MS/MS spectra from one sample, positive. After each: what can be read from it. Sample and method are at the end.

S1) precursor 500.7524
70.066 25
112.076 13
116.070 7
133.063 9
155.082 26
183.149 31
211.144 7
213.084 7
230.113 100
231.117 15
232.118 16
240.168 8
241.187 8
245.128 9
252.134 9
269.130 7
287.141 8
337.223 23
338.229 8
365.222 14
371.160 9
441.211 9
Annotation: By mass alone: 116.070 C5H10NO2+, 70.066 C4H8N+. Possible markers: 70.066 (proline immonium). tR 3.5 min.

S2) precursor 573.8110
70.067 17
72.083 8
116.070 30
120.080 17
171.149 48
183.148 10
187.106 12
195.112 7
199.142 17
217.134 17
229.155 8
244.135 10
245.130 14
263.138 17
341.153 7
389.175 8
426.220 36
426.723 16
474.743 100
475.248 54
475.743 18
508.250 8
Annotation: By mass alone: 120.080 C8H10N+, 116.070 C5H10NO2+. Possible markers: 120.080 (phenylalanine immonium). tR 3.6 min.

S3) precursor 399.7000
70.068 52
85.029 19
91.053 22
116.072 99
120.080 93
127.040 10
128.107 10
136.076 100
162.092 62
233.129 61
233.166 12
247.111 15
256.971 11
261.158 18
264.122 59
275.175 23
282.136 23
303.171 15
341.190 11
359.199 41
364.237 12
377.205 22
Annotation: By mass alone: 136.076 C8H10NO+, 120.080 C8H10N+, 85.029 C4H5O2+. Possible markers: 136.076 (tyrosine immonium), 120.080 (phenylalanine immonium). tR 4.0 min.

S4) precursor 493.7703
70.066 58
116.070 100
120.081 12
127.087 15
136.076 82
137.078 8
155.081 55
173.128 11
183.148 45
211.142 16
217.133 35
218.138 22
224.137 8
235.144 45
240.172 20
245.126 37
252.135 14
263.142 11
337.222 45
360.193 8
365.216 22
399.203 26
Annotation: By mass alone: 120.081 C8H10N+, 116.070 C5H10NO2+. tR 3.6 min.

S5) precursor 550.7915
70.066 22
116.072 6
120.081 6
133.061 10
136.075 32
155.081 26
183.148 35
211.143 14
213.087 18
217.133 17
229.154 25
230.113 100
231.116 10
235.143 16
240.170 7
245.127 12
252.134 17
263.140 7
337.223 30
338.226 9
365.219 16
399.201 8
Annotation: By mass alone: 120.081 C8H10N+, 70.066 C4H8N+. Possible markers: 70.066 (proline immonium). tR 3.5 min.

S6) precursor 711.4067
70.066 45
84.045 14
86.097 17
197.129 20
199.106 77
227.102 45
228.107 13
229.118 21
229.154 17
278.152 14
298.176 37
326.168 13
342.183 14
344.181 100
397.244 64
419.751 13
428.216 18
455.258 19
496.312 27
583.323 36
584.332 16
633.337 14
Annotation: By mass alone: 86.097 C5H12N+, 84.045 C4H6NO+, 70.066 C4H8N+. Possible markers: 86.097 (leucine or isoleucine immonium), 70.066 (proline immonium). tR 3.9 min.

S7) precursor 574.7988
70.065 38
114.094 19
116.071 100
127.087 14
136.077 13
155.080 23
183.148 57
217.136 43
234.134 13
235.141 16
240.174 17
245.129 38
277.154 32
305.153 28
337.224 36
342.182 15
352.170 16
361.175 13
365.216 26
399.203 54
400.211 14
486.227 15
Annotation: By mass alone: 116.071 C5H10NO2+, 70.065 C4H8N+. Possible markers: 70.065 (proline immonium). tR 4.0 min.

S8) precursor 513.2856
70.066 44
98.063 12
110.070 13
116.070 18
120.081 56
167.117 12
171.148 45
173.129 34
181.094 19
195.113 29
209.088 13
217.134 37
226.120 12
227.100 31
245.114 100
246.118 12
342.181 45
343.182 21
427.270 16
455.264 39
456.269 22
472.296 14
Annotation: By mass alone: 120.081 C8H10N+, 116.070 C5H10NO2+, 70.066 C4H8N+. Possible markers: 120.081 (phenylalanine immonium), 70.066 (proline immonium). tR 3.3 min.

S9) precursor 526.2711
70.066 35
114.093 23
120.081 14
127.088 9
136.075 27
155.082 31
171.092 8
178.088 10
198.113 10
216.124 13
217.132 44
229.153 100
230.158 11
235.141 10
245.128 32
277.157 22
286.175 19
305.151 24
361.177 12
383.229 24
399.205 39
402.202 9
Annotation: By mass alone: 120.081 C8H10N+. tR 4.0 min.

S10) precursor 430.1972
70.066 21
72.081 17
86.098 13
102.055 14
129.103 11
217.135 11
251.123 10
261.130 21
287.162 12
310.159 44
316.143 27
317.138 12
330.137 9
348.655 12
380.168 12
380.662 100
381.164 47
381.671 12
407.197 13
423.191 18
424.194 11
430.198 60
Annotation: By mass alone: 129.103 C6H13N2O+, 102.055 C4H8NO2+, 72.081 C4H10N+, 70.066 C4H8N+. Possible markers: 70.066 (proline immonium). tR 3.4 min.

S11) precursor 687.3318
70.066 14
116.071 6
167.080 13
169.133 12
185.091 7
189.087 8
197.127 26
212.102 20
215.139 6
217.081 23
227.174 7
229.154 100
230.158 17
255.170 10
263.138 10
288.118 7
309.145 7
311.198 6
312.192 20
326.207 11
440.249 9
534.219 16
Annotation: By mass alone: 116.071 C5H10NO2+, 70.066 C4H8N+. tR 3.5 min.

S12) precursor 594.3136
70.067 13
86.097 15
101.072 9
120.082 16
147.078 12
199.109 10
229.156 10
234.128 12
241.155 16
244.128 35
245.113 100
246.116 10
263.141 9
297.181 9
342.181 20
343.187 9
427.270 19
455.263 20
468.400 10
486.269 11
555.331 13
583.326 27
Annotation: By mass alone: 120.082 C8H10N+, 101.072 C4H9N2O+, 86.097 C5H12N+. Possible markers: 120.082 (phenylalanine immonium). tR 3.9 min.

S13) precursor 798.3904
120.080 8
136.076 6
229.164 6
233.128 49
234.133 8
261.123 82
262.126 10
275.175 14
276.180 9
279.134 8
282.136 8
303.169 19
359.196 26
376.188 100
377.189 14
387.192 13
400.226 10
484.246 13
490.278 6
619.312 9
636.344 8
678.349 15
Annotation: C40H56N5O12+; most likely C40H55N5O12 as [M+H]+. No structure assigned. Confidence 0.83. tR 3.9 min.
Peaks: m/z 120.080 C8H10N+; m/z 136.076 C8H10NO+; m/z 229.164 C10H21N4O2+; m/z 233.128 C13H17N2O2+; m/z 261.123 C14H17N2O3+; m/z 275.175 C16H23N2O2+; m/z 279.134 C14H19N2O4+; m/z 303.169 C17H23N2O3+; m/z 359.196 C20H27N2O4+
Possible structures for C40H55N5O12 [M+H]+ (probability): CC(C)CC(NC(=O)C(Cc1ccccc1)NCC(=O)C(O)C(O)C(O)CO)C(=O)N1CCCC1C(=O)NC(Cc1ccc(O)cc1)C(=O)N1CCCC1C(=O)O (in silico) 11%; none of these 89%

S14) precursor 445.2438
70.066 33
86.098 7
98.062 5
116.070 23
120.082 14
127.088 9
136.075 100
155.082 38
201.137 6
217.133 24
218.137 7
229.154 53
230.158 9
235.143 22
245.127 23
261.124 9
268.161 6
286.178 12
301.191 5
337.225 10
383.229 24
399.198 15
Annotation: By mass alone: 116.070 C5H10NO2+, 70.066 C4H8N+. Possible markers: 70.066 (proline immonium). tR 3.5 min.

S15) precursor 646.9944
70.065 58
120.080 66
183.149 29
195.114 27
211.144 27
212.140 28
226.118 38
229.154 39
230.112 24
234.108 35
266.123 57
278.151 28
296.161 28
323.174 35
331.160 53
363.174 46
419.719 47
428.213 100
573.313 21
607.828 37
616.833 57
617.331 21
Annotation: By mass alone: 120.080 C8H10N+, 70.065 C4H8N+. Possible markers: 120.080 (phenylalanine immonium), 70.065 (proline immonium). tR 3.3 min.

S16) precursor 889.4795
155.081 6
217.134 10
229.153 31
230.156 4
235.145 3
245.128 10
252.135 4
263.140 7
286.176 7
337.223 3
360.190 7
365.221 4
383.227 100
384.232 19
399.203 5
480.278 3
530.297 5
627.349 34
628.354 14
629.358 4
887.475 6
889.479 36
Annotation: Tentatively CCC(C)C(NC(=O)C1CCCN1C(=O)CNC(=O)C1CCCN1C(=O)C(Cc1ccccc1)NC(=O)C1CCCN1C(=O)C(Cc1ccc(O)cc1)NC(=O)C(N)C(C)C)C(=O)O or a related isomer (C46H64N8O10, [M+H]+). Confidence 0.51. tR 3.6 min.
Peaks: m/z 155.081 C7H11N2O2+; m/z 217.134 C13H17N2O+; m/z 245.128 C14H17N2O2+; m/z 252.135 C12H18N3O3+; m/z 263.140 C14H19N2O3+
Possible structures for C46H64N8O10 [M+H]+ (probability): CCC(C)C(NC(=O)C1CCCN1C(=O)CNC(=O)C1CCCN1C(=O)C(Cc1ccccc1)NC(=O)C1CCCN1C(=O)C(Cc1ccc(O)cc1)NC(=O)C(N)C(C)C)C(=O)O 38%; none of these 62%

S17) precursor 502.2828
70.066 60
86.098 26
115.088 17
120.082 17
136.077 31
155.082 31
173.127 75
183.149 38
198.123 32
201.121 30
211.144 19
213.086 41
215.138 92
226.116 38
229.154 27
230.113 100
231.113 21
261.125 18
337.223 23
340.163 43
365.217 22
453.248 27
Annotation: By mass alone: 136.077 C8H10NO+, 115.088 C5H11N2O+, 70.066 C4H8N+. Possible markers: 136.077 (tyrosine immonium), 70.066 (proline immonium). tR 3.3 min.

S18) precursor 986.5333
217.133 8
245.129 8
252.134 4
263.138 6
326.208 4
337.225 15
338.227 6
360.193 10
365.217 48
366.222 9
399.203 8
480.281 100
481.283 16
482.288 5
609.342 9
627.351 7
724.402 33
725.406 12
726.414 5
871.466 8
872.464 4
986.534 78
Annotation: Tentatively CCC(C)C(NC(=O)C1CCCN1C(=O)CNC(=O)C1CCCN1C(=O)C(Cc1ccccc1)NC(=O)C1CCCN1C(=O)C(Cc1ccc(O)cc1)NC(=O)C(N)C(C)C)C(=O)N1CCCC1C(=O)O or a related isomer (C51H71N9O11, [M+H]+). Confidence 0.53. tR 3.7 min.
Peaks: m/z 217.133 C13H17N2O+; m/z 245.129 C14H17N2O2+; m/z 263.138 C14H19N2O3+; m/z 986.534 C51H72N9O11+ (precursor)
Possible structures for C51H71N9O11 [M+H]+ (probability): CCC(C)C(NC(=O)C1CCCN1C(=O)CNC(=O)C1CCCN1C(=O)C(Cc1ccccc1)NC(=O)C1CCCN1C(=O)C(Cc1ccc(O)cc1)NC(=O)C(N)C(C)C)C(=O)N1CCCC1C(=O)O 53%; CC(C)CC(NC(=O)C1CCCN1C(=O)CNC(=O)C1CCCN1C(=O)C(Cc1ccccc1)NC(=O)C1CCCN1C(=O)C(Cc1ccc(O)cc1)NC(=O)C(N)C(C)C)C(=O)N1CCCC1C(=O)O (in silico) 3%; none of these 44%

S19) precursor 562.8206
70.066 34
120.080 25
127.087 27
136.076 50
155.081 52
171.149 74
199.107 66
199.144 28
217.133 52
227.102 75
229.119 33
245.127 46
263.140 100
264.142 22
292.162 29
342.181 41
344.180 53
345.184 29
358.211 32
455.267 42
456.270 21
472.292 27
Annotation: By mass alone: 136.076 C8H10NO+, 70.066 C4H8N+. Possible markers: 136.076 (tyrosine immonium), 70.066 (proline immonium). tR 3.4 min.

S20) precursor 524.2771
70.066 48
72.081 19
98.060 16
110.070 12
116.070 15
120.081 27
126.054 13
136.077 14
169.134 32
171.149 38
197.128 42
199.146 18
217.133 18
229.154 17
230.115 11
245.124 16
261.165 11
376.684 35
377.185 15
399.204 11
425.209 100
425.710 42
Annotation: By mass alone: 136.077 C8H10NO+, 120.081 C8H10N+, 116.070 C5H10NO2+, 72.081 C4H10N+, 70.066 C4H8N+. Possible markers: 120.081 (phenylalanine immonium), 70.066 (proline immonium). tR 3.5 min.

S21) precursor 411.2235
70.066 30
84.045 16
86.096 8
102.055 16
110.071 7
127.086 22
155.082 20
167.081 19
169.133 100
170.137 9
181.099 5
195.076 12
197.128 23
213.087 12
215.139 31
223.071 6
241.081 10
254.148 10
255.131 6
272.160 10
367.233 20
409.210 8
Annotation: Neutral losses: CO2 to 367.233. By mass alone: 102.055 C4H8NO2+, 86.096 C5H12N+, 84.045 C4H6NO+, 70.066 C4H8N+. Possible markers: 84.045 (glutamate or glutamine fragment), 70.066 (proline immonium). Candidate ion formulas, none certain: C19H31N4O6+ 0.09. tR 3.4 min.

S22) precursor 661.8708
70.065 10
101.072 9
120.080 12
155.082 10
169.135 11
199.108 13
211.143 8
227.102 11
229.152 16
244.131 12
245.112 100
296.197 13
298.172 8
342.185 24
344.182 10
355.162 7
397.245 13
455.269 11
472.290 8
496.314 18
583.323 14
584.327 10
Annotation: By mass alone: 101.072 C4H9N2O+, 70.065 C4H8N+. tR 3.8 min.

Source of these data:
Acquired on: impact
This injection: run type: medium control; setting: static 24-well plate, 37 C; time: 72 h; medium: LB
Data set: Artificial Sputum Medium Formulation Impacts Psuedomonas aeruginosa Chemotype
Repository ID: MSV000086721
